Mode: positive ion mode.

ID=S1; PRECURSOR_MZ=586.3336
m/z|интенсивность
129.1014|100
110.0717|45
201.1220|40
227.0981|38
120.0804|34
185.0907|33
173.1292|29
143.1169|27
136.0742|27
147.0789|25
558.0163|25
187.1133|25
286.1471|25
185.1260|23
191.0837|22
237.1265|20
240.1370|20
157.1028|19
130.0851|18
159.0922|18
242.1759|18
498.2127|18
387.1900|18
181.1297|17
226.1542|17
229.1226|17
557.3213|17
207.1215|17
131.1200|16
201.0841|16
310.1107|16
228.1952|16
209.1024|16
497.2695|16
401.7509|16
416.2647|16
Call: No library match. No formula scored well. Observed at 4.6 min.

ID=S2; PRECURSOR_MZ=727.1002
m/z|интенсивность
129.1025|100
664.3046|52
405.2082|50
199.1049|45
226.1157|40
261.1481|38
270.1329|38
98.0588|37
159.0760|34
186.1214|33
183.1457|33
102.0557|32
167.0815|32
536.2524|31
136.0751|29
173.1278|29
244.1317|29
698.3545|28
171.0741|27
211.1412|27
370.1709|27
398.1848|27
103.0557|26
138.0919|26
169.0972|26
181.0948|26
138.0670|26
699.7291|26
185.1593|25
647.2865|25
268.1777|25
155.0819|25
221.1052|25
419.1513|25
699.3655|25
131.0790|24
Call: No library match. No formula scored well. Low-mass fragments fit 138.0919 C8H12NO+, 102.0557 C4H8NO2+. Observed at 4.7 min.

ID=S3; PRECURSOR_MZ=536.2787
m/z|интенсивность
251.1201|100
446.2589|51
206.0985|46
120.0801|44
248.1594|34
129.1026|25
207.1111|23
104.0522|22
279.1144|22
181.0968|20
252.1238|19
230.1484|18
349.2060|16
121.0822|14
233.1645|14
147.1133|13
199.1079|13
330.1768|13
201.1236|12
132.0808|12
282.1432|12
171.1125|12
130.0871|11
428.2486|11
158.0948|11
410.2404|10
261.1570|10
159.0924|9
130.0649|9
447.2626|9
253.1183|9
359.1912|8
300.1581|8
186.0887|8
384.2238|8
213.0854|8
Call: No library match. No formula scored well. Low-mass fragments fit 132.0808 C9H10N+, 130.0871 C6H12NO2+, 130.0649 C9H8N+. Observed at 4.7 min.

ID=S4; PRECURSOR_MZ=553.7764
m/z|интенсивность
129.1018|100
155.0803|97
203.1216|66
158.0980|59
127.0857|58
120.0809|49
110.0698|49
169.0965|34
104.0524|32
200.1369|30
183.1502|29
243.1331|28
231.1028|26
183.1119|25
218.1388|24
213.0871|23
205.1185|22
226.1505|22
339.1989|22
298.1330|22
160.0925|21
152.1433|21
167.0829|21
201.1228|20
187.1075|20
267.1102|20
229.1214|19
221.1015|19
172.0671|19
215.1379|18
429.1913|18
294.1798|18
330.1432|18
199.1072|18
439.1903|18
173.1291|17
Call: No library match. No formula scored well. Low-mass fragments fit 152.1433 C10H18N+. Observed at 4.8 min.

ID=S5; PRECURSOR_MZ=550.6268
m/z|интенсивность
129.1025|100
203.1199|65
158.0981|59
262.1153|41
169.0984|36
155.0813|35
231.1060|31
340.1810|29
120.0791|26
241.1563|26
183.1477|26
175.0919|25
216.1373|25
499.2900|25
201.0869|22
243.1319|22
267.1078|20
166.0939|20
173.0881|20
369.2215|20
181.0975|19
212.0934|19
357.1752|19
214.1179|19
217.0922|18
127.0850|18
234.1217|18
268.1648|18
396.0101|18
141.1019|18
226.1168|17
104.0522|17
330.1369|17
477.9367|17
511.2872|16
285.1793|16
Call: Ion formula probably C38H80N+. Some main peaks are unassigned, so the spectrum may be mixed. Observed at 4.8 min.

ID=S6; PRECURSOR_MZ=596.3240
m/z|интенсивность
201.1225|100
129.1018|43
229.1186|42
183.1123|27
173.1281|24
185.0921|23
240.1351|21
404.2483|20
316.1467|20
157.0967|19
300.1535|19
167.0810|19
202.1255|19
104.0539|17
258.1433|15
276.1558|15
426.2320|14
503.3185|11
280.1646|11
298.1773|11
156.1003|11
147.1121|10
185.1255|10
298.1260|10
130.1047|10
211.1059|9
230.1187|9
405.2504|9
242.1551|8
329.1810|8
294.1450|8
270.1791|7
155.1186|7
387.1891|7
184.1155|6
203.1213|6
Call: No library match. No formula scored well. Low-mass fragments fit 155.1186 C8H15N2O+. Observed at 5.0 min.

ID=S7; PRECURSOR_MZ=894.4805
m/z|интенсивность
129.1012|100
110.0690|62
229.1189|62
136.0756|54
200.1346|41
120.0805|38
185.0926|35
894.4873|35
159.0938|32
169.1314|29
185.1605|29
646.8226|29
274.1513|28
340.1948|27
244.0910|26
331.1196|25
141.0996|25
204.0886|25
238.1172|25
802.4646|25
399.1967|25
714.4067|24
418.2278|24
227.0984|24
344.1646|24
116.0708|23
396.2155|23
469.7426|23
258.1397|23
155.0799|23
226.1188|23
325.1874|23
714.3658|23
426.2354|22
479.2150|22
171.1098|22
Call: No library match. No formula scored well. Low-mass fragments fit 116.0708 C5H10NO2+. Observed at 5.0 min.

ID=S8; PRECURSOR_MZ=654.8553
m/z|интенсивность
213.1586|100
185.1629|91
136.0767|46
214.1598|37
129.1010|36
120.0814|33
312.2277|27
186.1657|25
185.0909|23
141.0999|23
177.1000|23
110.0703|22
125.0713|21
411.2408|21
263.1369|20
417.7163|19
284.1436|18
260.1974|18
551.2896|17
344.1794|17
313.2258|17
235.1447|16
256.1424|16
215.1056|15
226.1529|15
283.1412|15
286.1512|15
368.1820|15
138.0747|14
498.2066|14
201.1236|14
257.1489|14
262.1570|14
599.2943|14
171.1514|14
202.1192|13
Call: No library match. No formula scored well. Low-mass fragments fit 125.0713 C6H9N2O+. Observed at 5.0 min.

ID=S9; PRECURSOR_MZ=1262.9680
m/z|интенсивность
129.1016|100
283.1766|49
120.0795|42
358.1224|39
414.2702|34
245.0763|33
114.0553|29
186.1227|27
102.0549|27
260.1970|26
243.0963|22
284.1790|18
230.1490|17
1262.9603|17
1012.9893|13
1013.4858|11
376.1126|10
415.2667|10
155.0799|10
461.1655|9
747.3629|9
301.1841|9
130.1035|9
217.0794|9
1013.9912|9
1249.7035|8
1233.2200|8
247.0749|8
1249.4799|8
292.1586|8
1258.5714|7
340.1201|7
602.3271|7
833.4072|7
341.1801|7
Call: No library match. No formula scored well. Low-mass fragments fit 114.0553 C5H8NO2+, 102.0549 C4H8NO2+. Observed at 5.1 min.

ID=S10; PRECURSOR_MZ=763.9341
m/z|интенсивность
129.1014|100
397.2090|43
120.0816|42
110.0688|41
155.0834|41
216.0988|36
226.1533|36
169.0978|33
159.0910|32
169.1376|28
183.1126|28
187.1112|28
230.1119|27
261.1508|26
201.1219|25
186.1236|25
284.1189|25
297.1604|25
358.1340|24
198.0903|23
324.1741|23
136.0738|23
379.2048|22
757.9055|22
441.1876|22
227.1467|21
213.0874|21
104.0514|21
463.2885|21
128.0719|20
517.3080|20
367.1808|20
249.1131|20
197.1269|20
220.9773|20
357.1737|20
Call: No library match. No formula scored well. Low-mass fragments fit 159.0910 C10H11N2+. Observed at 5.2 min.

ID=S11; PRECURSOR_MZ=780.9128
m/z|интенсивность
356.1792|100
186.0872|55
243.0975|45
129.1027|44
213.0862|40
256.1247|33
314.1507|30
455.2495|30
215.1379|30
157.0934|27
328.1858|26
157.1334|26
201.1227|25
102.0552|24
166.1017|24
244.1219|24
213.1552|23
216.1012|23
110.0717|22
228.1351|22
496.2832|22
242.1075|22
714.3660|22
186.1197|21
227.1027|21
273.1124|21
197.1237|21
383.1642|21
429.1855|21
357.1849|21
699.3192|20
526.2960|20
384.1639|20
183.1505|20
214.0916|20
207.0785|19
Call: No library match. No formula scored well. Low-mass fragments fit 102.0552 C4H8NO2+. Observed at 5.2 min.

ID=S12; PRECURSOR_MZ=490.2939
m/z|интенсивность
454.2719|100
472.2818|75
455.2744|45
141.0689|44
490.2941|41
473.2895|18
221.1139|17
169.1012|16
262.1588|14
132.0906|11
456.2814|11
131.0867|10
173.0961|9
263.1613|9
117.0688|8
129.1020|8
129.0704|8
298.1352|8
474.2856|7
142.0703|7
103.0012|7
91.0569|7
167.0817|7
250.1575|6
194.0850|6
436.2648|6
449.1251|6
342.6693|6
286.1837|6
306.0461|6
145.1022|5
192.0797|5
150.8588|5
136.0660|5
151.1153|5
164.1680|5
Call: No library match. No formula scored well. Mass differences fit H2O to 472.2818, 2 H2O to 454.2719. Low-mass fragments fit 169.1012 C13H13+, 129.0704 C10H9+, 103.0012 C3H3O4+. Observed at 5.2 min.

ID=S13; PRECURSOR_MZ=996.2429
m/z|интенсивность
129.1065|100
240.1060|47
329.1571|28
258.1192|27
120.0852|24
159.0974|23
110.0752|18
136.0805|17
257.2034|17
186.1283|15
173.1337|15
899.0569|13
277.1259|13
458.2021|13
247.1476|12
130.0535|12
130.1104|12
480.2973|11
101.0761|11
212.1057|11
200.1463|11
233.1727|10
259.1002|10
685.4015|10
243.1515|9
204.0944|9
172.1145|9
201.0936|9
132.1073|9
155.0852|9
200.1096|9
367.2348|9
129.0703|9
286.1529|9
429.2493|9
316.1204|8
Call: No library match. No formula scored well. Low-mass fragments fit 155.0852 C12H11+, 129.0703 C10H9+. Observed at 5.3 min.

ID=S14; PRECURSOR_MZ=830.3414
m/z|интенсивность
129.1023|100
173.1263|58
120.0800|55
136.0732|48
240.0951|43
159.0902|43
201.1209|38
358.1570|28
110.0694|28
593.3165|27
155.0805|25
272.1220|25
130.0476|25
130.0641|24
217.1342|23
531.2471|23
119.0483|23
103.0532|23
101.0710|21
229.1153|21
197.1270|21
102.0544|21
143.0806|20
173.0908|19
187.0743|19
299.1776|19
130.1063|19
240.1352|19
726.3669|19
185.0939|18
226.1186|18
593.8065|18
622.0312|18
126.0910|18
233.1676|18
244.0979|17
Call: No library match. No formula scored well. Low-mass fragments fit 102.0544 C4H8NO2+, 101.0710 C4H9N2O+. Observed at 5.4 min.

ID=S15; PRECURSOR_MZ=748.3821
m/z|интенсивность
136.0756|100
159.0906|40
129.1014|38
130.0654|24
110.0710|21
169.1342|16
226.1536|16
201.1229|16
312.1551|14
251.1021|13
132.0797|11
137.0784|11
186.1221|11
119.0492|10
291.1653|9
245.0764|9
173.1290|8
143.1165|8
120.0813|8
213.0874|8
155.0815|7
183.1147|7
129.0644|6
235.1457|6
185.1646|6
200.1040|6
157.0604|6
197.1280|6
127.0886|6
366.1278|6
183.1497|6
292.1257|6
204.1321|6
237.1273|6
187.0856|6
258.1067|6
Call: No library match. No formula scored well. Low-mass fragments fit 169.1342 C9H17N2O+, 130.0654 C9H8N+. Observed at 5.4 min.

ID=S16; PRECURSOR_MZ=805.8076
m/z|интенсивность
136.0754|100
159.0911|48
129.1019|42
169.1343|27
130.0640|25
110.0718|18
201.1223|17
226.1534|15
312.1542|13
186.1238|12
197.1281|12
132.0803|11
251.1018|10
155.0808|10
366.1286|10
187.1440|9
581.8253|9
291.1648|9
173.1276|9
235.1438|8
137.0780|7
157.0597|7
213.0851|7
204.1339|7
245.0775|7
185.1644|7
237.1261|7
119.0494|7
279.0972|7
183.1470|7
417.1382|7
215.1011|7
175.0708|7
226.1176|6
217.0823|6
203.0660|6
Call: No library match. No formula scored well. Low-mass fragments fit 169.1343 C9H17N2O+, 132.0803 C9H10N+. Observed at 5.4 min.

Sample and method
Sample origin: Homo sapiens
MS platform: maXis
Study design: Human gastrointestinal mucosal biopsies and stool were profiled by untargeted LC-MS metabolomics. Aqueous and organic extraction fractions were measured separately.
Method: aqueous extract, maXis
Material: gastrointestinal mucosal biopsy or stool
Data set: Human dataset
Keywords: Human, Gastrointestinal tract
